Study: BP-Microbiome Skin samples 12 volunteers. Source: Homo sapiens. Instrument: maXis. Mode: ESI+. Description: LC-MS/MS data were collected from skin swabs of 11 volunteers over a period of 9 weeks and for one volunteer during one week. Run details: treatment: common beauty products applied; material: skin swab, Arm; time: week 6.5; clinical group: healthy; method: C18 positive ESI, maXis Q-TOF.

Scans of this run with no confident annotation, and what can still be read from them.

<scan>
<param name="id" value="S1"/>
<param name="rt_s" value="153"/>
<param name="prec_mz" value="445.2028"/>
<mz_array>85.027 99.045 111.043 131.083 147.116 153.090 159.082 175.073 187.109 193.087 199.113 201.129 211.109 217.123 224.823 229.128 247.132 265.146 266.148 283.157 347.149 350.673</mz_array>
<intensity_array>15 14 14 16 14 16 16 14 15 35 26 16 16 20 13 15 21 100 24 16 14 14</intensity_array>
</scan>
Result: Composition C21H33O10+; not identified further. This scan alone may not settle the call.
Peaks: 85.027 C4H5O2+; 99.045 C5H7O2+; 111.043 C6H7O2+; 147.116 C11H15+; 153.090 C9H13O2+; 159.082 C11H11O+; 193.087 C11H13O3+; 199.113 C14H15O+; 217.123 C14H17O2+; 247.132 C15H19O3+ (C6H14O7 lost); 265.146 C15H21O4+ (C6H12O6 lost); 347.149 C19H23O6+ (C2H10O4 lost)

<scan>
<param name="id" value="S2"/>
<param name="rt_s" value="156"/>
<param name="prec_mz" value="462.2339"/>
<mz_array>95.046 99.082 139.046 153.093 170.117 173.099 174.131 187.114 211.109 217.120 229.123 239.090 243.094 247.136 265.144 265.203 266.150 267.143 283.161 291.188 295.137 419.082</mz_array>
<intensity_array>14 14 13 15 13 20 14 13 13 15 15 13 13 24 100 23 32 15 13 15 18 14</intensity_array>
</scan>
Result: Tentative composition C21H36NO10+.
Peaks: 170.117 C9H16NO2+; 229.123 C15H17O2+; 239.090 C12H15O5+; 265.144 C15H21O4+ (C6H15NO6 lost); 267.143 C11H23O7+ (C10H13NO3 lost); 295.137 C12H23O8+ (C9H13NO2 lost)

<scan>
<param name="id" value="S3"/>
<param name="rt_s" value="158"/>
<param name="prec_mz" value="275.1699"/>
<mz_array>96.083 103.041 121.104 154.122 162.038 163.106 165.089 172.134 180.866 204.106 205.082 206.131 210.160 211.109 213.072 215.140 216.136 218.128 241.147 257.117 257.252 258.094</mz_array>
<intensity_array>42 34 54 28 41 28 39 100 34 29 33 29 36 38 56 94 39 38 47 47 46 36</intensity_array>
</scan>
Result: Low-mass fragments fit 172.134 C9H18NO2+, 163.106 C6H15N2O3+.

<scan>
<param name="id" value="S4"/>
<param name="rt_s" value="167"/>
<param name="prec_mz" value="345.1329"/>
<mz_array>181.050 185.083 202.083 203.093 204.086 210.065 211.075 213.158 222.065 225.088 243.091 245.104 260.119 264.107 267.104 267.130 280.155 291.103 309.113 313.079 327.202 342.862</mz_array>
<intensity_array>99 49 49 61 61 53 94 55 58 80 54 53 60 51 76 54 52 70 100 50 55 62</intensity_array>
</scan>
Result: Tentative composition C19H21O6+. This scan alone may not settle the call. Much of the strong signal is not assigned to this ion.

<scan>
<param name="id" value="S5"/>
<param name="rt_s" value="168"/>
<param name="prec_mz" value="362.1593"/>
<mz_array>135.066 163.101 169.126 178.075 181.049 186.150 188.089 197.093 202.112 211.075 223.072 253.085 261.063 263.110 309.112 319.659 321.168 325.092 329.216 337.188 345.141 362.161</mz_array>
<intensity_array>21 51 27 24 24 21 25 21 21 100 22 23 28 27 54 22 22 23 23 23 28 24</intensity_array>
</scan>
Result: Tentative composition C19H24NO6+. Much of the strong signal is not assigned to this ion.

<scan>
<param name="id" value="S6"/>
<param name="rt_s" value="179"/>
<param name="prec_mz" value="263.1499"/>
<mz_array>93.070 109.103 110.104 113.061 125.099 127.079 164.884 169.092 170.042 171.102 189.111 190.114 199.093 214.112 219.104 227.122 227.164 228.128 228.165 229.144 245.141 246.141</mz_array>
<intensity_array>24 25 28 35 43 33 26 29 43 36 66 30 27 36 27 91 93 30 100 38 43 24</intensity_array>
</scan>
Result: Composition C12H23O6+; not identified further. This scan alone may not settle the call. Much of the strong signal is not assigned to this ion.

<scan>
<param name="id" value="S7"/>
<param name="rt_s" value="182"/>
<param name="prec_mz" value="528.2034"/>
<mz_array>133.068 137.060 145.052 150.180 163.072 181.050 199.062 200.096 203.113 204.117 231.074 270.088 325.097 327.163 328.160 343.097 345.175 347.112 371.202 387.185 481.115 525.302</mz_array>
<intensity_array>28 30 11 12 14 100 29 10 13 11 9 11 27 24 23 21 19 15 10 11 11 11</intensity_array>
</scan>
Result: Tentative composition C24H34NO12+. This scan alone may not settle the call.
Peaks: 137.060 C8H9O2+; 181.050 C9H9O4+; 327.163 C13H27O9+; 328.160 C12H26NO9+; 347.112 C18H19O7+ (C6H15NO5 lost)

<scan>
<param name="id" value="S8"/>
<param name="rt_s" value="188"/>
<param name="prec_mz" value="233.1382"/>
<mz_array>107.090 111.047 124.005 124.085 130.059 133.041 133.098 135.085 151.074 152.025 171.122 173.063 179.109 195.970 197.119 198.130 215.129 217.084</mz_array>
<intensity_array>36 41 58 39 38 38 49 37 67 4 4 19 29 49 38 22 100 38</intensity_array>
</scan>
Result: Tentative composition C11H21O5+. Much of the strong signal is not assigned to this ion.

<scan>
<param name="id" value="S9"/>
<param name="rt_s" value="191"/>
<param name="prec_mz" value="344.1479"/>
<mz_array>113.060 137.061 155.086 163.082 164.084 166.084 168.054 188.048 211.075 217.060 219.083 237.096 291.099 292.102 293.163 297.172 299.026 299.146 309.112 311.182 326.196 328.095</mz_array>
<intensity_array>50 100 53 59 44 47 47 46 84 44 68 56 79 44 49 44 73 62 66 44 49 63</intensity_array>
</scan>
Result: Tentative composition C19H22NO5+. This scan alone may not settle the call. Much of the strong signal is not assigned to this ion.

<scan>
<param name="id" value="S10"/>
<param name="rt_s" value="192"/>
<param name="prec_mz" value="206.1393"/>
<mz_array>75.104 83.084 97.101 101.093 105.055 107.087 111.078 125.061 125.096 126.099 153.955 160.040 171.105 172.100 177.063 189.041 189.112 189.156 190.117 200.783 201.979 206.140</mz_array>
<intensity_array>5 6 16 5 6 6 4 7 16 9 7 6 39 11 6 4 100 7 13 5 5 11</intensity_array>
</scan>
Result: Likely Azelaic acid, O=C(O)CCCCCCCC(=O)O (C9H16O4, [M+NH4]+). Likely class: Fatty Acyls. This scan alone may not settle the call.
Chance of each structure for C9H16O4 [M+NH4]+: 84% Azelaic acid, O=C(O)CCCCCCCC(=O)O; 16% not listed
Peaks: 83.084 C6H11+ (C3H9NO4 lost); 97.101 C7H13+ (C2H7NO4 lost); 105.055 C4H9O3+ (C5H11NO lost); 125.061 C7H9O2+ (C2H11NO2 lost); 125.096 C8H13O+ (CH7NO3 lost); 189.112 C9H17O4+ (NH3 lost); 206.140 C9H20NO4+ precursor

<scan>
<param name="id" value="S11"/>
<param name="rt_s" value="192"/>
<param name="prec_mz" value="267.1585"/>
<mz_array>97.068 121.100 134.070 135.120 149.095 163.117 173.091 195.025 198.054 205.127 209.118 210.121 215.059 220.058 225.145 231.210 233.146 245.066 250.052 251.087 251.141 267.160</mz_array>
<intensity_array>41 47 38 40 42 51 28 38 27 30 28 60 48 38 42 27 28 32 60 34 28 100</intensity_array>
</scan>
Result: Tentative composition C15H23O4+. This scan alone may not settle the call. Much of the strong signal is not assigned to this ion.

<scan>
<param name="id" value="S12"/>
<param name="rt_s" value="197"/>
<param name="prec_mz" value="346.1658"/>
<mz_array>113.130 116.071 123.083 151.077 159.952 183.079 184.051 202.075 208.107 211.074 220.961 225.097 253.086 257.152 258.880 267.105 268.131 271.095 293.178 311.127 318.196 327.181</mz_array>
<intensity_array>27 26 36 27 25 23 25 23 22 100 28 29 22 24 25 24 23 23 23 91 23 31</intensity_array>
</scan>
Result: Tentative composition C19H24NO5+. Another ion of the same compound would help confirm this.

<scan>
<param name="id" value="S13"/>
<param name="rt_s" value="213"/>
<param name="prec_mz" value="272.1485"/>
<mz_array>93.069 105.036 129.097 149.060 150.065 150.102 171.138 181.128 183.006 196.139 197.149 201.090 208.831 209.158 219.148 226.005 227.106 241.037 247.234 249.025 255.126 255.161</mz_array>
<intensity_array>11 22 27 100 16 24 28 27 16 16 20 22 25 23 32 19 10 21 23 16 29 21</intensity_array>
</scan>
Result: Tentative formulas, best first: C13H22NO5+, score 0.13.

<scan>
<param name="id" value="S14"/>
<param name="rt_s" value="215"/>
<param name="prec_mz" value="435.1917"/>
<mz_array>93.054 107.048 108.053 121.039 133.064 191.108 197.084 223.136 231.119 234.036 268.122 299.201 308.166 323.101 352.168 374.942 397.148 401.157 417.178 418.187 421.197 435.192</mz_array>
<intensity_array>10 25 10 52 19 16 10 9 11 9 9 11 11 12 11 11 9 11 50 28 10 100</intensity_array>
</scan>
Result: Tentative formulas, best first: C17H31N4O7S+, score 0.14. Precursor loses H2O to 417.178. Low-mass fragments fit 93.054 C3H9O3+.

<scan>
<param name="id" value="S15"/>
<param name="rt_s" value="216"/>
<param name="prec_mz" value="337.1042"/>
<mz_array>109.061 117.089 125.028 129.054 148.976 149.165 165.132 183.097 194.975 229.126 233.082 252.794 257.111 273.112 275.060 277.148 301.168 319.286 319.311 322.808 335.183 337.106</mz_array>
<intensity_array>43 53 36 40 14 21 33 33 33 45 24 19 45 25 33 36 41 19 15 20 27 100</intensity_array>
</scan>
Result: Tentative composition C18H18NaO5+. Another ion of the same compound would help confirm this. Much of the strong signal is not assigned to this ion.

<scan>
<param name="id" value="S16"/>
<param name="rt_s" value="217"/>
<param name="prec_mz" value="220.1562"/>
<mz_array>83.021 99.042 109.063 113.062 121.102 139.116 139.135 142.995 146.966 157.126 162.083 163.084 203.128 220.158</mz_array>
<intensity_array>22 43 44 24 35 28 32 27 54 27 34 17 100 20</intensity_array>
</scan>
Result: Composition C10H22NO4+; not identified further. This scan alone may not settle the call.
Peaks: 99.042 C5H7O2+ (C5H15NO2 lost); 109.063 C7H9O+ (C3H13NO3 lost); 121.102 C9H13+ (CH9NO4 lost); 203.128 C10H19O4+ (NH3 lost)

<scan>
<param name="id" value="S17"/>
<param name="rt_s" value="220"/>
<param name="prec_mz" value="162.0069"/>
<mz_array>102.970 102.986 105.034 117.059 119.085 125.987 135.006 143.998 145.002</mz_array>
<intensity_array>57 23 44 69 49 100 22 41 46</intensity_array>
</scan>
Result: Likely inorganic or metal-containing ion. This scan alone may not settle the call.

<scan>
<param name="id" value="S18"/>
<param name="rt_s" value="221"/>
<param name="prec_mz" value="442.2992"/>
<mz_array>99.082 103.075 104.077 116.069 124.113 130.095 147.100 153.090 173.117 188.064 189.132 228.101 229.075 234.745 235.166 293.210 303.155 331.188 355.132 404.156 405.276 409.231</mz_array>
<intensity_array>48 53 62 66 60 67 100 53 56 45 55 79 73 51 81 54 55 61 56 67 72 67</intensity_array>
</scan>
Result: Low-mass fragments fit 124.113 C8H14N+, 116.069 C5H10NO2+.

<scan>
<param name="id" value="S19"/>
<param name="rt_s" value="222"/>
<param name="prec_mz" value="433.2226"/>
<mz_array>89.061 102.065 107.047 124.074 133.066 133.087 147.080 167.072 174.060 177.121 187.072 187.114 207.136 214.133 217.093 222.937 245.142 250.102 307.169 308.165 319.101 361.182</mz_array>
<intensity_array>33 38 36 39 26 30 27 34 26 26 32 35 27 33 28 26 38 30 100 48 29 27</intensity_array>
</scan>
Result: Tentative composition C24H33O7+. This scan alone may not settle the call. Much of the strong signal is not assigned to this ion.

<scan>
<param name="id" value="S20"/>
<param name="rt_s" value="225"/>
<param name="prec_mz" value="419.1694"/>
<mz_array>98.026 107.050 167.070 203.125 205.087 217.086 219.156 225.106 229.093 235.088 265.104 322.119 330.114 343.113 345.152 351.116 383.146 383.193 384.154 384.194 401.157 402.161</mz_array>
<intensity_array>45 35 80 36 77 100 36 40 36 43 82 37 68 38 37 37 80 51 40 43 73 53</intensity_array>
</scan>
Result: [M+H]+ of C22H26O8; best candidate, uncertain: syringaresinol, COc1cc(C2OCC3C(c4cc(OC)c(O)c(OC)c4)OCC23)cc(OC)c1O. Much of the strong signal is not assigned to this ion.

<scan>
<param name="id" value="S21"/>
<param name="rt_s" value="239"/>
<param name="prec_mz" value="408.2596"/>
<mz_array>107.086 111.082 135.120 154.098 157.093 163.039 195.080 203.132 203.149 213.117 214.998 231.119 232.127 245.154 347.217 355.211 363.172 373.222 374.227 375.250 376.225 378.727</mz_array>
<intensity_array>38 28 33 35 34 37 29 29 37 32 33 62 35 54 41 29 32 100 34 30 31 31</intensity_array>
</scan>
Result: Precursor loses H2O + NH3 to 373.222. Low-mass fragments fit 107.086 C8H11+.

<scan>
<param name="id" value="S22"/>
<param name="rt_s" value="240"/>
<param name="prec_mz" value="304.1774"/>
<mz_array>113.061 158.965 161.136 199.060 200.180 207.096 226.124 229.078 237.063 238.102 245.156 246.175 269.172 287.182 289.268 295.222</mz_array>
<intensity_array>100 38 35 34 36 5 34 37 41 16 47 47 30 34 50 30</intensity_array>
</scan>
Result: Tentative composition C14H26NO6+. This spectrum alone may not be enough to confirm it. Much of the strong signal is not assigned to this ion.
